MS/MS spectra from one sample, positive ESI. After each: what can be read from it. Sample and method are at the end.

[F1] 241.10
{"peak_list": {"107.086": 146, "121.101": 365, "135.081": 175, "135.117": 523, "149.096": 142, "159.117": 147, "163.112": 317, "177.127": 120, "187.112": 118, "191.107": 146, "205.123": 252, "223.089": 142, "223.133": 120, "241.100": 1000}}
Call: Small ions: 163.112 C11H15O+, 159.117 C12H15+, 149.096 C10H13O+, 135.117 C10H15+, 135.081 C9H11O+, 121.101 C9H13+, 107.086 C8H11+. It comes off at 8.1 min.

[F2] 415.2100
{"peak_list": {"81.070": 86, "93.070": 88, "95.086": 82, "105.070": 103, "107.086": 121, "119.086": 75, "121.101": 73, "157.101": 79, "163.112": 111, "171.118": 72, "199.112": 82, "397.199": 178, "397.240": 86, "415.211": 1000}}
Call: Small ions: 171.118 C13H15+, 163.112 C11H15O+, 121.101 C9H13+, 119.086 C9H11+, 107.086 C8H11+, 105.070 C8H9+, 95.086 C7H11+, 93.070 C7H9+, 81.070 C6H9+. It comes off at 8.2 min.

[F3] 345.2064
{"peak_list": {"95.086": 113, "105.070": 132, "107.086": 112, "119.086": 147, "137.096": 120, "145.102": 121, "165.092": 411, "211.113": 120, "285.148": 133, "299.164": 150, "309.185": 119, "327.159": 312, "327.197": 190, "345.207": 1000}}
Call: Small ions: 165.092 C10H13O2+, 137.096 C9H13O+, 119.086 C9H11+, 107.086 C8H11+, 105.070 C8H9+, 95.086 C7H11+. It comes off at 8.9 min.

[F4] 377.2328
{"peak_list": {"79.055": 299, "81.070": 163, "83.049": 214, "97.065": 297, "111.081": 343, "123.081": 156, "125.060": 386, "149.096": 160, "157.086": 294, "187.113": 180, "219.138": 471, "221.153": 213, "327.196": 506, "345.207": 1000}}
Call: Small ions: 149.096 C10H13O+, 125.060 C7H9O2+, 123.081 C8H11O+, 111.081 C7H11O+, 97.065 C6H9O+, 83.049 C5H7O+, 81.070 C6H9+, 79.055 C6H7+. It comes off at 9.2 min.

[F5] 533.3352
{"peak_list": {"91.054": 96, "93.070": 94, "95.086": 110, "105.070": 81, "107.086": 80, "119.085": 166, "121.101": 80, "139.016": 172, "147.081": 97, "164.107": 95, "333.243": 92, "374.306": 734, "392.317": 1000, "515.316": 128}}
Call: Small ions: 121.101 C9H13+, 119.085 C9H11+, 107.086 C8H11+, 105.070 C8H9+, 95.086 C7H11+, 93.070 C7H9+, 91.054 C7H7+. It comes off at 9.5 min.

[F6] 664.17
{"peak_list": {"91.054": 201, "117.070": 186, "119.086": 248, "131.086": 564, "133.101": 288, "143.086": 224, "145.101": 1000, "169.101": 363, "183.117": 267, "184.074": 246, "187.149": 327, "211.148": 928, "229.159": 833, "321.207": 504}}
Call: Small ions: 169.101 C13H13+, 143.086 C11H11+, 131.086 C10H11+, 119.086 C9H11+, 117.070 C9H9+, 91.054 C7H7+. Possible markers: 91.054 (benzyl or tropylium). It comes off at 9.7 min.

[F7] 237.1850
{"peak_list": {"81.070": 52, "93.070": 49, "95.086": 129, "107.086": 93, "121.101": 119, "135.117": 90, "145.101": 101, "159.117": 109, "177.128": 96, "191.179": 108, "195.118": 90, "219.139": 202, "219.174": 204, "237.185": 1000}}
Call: Small ions: 135.117 C10H15+, 121.101 C9H13+, 107.086 C8H11+, 95.086 C7H11+, 93.070 C7H9+, 81.070 C6H9+. It comes off at 10.5 min.

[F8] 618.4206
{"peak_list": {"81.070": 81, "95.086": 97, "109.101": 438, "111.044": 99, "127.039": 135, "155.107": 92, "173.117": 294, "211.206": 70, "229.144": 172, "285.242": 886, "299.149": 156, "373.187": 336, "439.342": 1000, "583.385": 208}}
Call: Small ions: 173.117 C9H17O3+, 155.107 C9H15O2+, 127.039 C6H7O3+, 111.044 C6H7O2+, 109.101 C8H13+, 95.086 C7H11+, 81.070 C6H9+. It comes off at 11.4 min.

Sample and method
Source given for the study: environmental samples
Mass spectrometer: Q Exactive
Preparation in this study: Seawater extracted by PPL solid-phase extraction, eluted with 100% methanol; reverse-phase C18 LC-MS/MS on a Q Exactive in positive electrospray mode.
This injection: latitude and longitude as deposited: 34.85 N, 121.43 W; material: seawater dissolved organic matter; method: C18 reverse phase, positive ESI, Q Exactive; extract: PPL solid-phase extraction, methanol elution
Project: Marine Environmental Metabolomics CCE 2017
